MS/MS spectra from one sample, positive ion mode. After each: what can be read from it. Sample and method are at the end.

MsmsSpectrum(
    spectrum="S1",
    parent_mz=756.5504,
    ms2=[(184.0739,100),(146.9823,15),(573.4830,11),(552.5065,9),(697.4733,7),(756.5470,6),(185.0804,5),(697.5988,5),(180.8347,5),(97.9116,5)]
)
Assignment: Probably PC 34:3, C42H78NO8P, as [M+H]+. RT = 496 s.
Annotated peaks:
- 756.5470 C42H79NO8P+ (precursor)
- 185.0804 C9H13O4+

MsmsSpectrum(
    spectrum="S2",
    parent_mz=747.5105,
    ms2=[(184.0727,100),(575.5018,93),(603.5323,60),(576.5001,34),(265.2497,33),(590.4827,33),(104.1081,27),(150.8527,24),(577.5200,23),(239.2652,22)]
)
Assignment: No formula scored well. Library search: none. RT = 529 s

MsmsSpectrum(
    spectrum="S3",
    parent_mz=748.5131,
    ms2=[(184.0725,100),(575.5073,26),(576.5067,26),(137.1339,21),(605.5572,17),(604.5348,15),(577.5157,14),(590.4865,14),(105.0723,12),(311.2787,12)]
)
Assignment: Ion formula probably C39H75NO10P+. RT = 538 s

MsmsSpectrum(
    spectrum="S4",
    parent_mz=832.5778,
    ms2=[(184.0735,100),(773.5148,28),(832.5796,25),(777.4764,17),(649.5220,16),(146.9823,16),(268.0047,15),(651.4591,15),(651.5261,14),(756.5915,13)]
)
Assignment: Ion formula probably C46H84NNaO8P+. A better scan would help confirm this. RT = 549 s.
Annotated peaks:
- 832.5796 C46H84NNaO8P+ (precursor)
- 649.5220 C43H69O4+
- 146.9823 C2H5NaO4P+

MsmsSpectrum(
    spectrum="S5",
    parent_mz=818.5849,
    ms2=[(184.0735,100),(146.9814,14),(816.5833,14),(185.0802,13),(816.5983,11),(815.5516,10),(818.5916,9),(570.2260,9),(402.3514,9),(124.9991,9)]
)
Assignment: Probably PS 38:1, C44H84NO10P, as [M+H]+. A better scan would help confirm this. RT = 577 s.
Annotated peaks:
- 818.5916 C44H85NO10P+ (precursor)
- 185.0802 C9H13O4+
- 124.9991 C2H6O4P+

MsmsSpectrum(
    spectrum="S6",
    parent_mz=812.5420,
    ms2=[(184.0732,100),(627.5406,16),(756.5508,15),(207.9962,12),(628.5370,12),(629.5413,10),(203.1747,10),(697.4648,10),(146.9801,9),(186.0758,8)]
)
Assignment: Probably PS 38:4, C44H78NO10P, as [M+H]+. RT = 597 s.
Annotated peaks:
- 756.5508 C42H79NO8P+ (C2O2 lost)

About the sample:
Source: Mus musculus
Acquired on: maXis
Study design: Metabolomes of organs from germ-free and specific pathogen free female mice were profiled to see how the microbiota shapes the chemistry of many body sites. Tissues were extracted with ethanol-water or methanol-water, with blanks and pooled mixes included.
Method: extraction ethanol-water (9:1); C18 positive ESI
Extract: ethanol-water (9:1)
Health: healthy
Sex: female
Genotype: specific pathogen free
Data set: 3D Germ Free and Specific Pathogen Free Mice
Tags: mouse
